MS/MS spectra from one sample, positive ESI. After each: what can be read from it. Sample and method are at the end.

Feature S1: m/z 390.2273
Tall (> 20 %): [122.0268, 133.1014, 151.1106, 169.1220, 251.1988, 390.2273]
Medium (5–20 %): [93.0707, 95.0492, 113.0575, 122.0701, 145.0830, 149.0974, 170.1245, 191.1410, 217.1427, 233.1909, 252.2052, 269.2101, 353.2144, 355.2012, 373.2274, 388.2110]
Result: Tentative composition C19H36NO5S+. This scan alone may not settle the call. Estimated probability 0.58. Observed at 3.9 min.
Peak assignments: 390.2273 C19H36NO5S+ precursor; 269.2101 C16H29O3+; 251.1988 C16H27O2+; 217.1427 C11H21O4+; 191.1410 C13H19O+; 169.1220 C10H17O2+; 151.1106 C10H15O+; 149.0974 C10H13O+; 133.1014 C10H13+; 122.0268 C3H8NO2S+; 95.0492 C6H7O+; 93.0707 C7H9+

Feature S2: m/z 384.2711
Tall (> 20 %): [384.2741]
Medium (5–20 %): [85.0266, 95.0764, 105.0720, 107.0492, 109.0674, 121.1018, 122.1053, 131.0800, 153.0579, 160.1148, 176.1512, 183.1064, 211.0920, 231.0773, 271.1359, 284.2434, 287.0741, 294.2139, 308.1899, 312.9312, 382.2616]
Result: Tentative composition C21H38NO5+. This scan alone may not settle the call. Observed at 3.9 min.

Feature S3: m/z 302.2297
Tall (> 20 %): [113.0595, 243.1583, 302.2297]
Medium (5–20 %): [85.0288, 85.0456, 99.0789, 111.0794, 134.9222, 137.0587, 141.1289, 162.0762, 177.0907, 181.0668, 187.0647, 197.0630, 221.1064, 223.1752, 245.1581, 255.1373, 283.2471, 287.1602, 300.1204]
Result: Tentative composition C16H32NO4+. The call may need more than this one scan. Observed at 3.9 min.

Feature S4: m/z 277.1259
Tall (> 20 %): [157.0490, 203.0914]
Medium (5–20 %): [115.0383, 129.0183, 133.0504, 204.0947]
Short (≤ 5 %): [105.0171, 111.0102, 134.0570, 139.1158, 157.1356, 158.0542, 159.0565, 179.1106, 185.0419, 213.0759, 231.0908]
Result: Tentatively Triethyl citrate, CCOC(=O)CC(O)(CC(=O)OCC)C(=O)OCC (C12H20O7, [M+H]+). This scan alone may not settle the call. Estimated probability 0.53. Observed at 3.8 min.
Peak assignments: 203.0914 C9H15O5+ (C3H6O2 lost); 157.0490 C7H9O4+; 133.0504 C5H9O4+; 129.0183 C5H5O4+; 115.0383 C5H7O3+; 105.0171 C3H5O4+
Possible structures for C12H20O7 [M+H]+ (probability): Triethyl citrate, CCOC(=O)CC(O)(CC(=O)OCC)C(=O)OCC 53%; something else 47%

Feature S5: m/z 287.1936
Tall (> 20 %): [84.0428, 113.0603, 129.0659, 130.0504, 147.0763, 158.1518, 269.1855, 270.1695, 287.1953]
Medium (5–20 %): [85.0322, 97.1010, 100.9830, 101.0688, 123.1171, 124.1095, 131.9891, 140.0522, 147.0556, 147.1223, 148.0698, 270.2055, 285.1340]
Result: C14H27N2O4+; most likely C14H26N2O4 as [M+H]+. No structure assigned. Estimated probability 0.81. Observed at 3.7 min.
Peak assignments: 287.1953 C14H27N2O4+ precursor; 270.1695 C14H24NO4+ (NH3 lost); 269.1855 C14H25N2O3+ (H2O lost); 147.0763 C5H11N2O3+; 147.0556 C8H7N2O+; 130.0504 C5H8NO3+; 129.0659 C5H9N2O2+; 123.1171 C9H15+; 113.0603 C6H9O2+; 97.1010 C7H13+; 84.0428 C4H6NO+

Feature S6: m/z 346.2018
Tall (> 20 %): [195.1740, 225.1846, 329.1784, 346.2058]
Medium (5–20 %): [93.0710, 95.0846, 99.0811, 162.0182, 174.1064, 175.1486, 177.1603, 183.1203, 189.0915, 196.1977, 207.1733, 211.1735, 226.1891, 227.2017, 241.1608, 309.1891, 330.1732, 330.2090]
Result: Mass differences fit NH3 to 329.1784. Fragments with one fitting formula: 93.0710 C7H9+. Candidate ion formulas, none certain: C17H32NO4S+ (score 0.25, explains 84%). Observed at 3.7 min.

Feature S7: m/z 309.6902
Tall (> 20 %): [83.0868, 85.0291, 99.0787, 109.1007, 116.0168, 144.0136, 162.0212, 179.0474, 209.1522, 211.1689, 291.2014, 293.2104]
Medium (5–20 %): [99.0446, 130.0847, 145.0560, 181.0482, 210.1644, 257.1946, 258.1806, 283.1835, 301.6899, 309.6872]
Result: Fragments with one fitting formula: 85.0291 C4H5O2+, 83.0868 C6H11+. Observed at 3.8 min.

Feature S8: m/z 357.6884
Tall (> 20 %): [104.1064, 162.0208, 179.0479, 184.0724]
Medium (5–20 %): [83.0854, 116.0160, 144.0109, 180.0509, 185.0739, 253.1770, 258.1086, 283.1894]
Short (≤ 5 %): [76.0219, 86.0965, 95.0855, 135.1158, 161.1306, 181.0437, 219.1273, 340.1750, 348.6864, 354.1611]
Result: Fragments with one fitting formula: 104.1064 C5H14NO+, 83.0854 C6H11+. Observed at 3.8 min.

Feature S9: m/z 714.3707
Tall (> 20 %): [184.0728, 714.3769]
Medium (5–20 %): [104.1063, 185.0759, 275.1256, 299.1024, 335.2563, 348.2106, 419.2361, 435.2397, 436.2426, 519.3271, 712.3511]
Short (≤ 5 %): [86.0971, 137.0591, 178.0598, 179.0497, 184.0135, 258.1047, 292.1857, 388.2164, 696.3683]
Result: Fragments with one fitting formula: 104.1063 C5H14NO+, 86.0971 C5H12N+. Observed at 3.8 min.

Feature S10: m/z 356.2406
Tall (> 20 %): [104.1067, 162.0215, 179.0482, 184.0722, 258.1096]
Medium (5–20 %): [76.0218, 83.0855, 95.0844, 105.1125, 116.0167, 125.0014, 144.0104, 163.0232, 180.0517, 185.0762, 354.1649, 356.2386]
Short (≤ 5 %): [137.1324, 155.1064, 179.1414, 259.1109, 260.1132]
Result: Fragments with one fitting formula: 104.1067 C5H14NO+, 83.0855 C6H11+. Observed at 3.7 min.

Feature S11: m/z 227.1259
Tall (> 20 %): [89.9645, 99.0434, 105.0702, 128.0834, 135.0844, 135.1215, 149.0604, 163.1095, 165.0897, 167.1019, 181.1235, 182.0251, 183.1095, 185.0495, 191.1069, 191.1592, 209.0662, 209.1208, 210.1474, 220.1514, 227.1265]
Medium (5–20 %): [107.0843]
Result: Tentative composition C12H19O4+. Much of the strong signal is not assigned to this ion. Observed at 3.7 min.

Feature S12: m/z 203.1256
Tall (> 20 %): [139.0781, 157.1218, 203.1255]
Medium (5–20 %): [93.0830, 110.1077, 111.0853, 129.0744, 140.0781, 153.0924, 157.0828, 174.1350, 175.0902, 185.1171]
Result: Ion formula C10H19O4+; adduct and structure open. This scan alone may not settle the call. Observed at 3.9 min.

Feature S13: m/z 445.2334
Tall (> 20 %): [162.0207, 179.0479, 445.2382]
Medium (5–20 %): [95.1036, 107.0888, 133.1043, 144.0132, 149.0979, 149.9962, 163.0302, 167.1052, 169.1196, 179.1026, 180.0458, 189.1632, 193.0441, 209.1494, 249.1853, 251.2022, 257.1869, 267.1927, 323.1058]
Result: C21H37N2O6S+; most likely C21H36N2O6S as [M+H]+. No structure assigned. This scan alone may not settle the call. Estimated probability 0.73. Observed at 3.9 min.
Peak assignments: 445.2382 C21H37N2O6S+ precursor; 257.1869 C13H25N2O3+; 251.2022 C16H27O2+; 249.1853 C16H25O2+; 209.1494 C8H21N2O4+; 189.1632 C14H21+; 179.1026 C6H15N2O4+; 167.1052 C10H15O2+; 162.0207 C5H8NO3S+; 144.0132 C5H6NO2S+; 133.1043 C7H17S+

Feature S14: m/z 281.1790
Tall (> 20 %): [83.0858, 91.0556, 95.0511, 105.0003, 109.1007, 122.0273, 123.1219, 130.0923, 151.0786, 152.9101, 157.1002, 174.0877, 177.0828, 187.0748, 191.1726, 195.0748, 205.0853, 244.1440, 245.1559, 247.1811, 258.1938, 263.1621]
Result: Fragments with one fitting formula: 83.0858 C6H11+. Observed at 3.9 min.

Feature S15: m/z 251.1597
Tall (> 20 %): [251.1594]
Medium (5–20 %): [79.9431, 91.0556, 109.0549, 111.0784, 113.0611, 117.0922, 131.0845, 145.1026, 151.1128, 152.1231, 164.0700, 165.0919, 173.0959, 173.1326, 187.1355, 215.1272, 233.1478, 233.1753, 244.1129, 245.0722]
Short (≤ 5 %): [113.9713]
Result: Mass differences fit H2O to 233.1478. Observed at 3.9 min.

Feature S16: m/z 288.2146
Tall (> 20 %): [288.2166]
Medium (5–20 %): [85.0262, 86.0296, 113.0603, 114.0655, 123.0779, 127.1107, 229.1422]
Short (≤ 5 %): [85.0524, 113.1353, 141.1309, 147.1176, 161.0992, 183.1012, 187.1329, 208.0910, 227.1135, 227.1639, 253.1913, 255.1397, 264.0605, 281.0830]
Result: Tentative composition C15H30NO4+. This scan alone may not settle the call. Observed at 3.7 min.

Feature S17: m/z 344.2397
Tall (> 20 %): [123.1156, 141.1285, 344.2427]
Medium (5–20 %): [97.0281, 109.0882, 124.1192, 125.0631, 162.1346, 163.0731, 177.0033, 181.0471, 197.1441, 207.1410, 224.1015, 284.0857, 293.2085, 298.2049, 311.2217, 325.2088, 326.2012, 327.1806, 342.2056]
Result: Tentative composition C18H34NO5+. This scan alone may not settle the call. Observed at 3.8 min.

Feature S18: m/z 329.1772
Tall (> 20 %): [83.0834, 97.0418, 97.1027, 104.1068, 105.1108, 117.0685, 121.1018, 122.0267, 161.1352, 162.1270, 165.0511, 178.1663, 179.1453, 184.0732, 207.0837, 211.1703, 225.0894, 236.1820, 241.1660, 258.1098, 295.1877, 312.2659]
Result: Mass differences fit H2S to 295.1877. Fragments with one fitting formula: 121.1018 C9H13+, 104.1068 C5H14NO+, 97.1027 C7H13+. Observed at 3.9 min.

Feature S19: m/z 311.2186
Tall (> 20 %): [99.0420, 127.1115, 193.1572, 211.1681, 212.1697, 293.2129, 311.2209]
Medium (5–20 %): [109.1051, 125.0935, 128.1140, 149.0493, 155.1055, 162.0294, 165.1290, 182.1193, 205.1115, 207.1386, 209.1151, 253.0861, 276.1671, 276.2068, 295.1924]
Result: Ion formula C18H31O4+; adduct and structure open. This scan alone may not settle the call. Estimated probability 0.94. Observed at 3.8 min.
Peak assignments: 311.2209 C18H31O4+ precursor; 295.1924 C17H27O4+ (CH4 lost); 293.2129 C18H29O3+ (H2O lost); 211.1681 C13H23O2+; 209.1151 C12H17O3+; 207.1386 C13H19O2+; 193.1572 C13H21O+; 165.1290 C11H17O+; 155.1055 C9H15O2+; 127.1115 C8H15O+

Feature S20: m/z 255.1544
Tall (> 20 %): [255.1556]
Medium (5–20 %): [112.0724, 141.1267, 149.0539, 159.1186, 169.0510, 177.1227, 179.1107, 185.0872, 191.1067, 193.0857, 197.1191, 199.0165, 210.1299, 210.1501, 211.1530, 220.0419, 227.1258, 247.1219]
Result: Tentative composition C12H24NaO4+. Another ion of the same compound would help confirm this. Observed at 3.7 min.

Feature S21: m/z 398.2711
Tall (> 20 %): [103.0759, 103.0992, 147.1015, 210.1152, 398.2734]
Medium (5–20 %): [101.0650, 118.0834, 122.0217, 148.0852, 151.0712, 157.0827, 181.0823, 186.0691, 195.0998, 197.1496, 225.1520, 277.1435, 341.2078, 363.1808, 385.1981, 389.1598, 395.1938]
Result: Fragments with one fitting formula: 103.0992 C3H11N4+. Observed at 3.9 min.

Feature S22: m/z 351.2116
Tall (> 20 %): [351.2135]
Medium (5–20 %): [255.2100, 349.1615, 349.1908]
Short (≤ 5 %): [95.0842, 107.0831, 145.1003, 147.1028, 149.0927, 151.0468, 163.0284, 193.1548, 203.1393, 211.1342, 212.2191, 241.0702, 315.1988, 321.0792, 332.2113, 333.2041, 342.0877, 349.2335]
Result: Tentative composition C18H32NaO5+. Another ion of the same compound would help confirm this. Observed at 3.8 min.

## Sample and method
Organism or sample type: Homo sapiens
Instrument: maXis
Run details: method: reverse phase C18, positive ESI, Maxis Impact II; material: skin swab, armpit; clinical group: healthy; time: Week 3
Project: Lululemon clothes study
Tags: clothes, beauty
MassIVE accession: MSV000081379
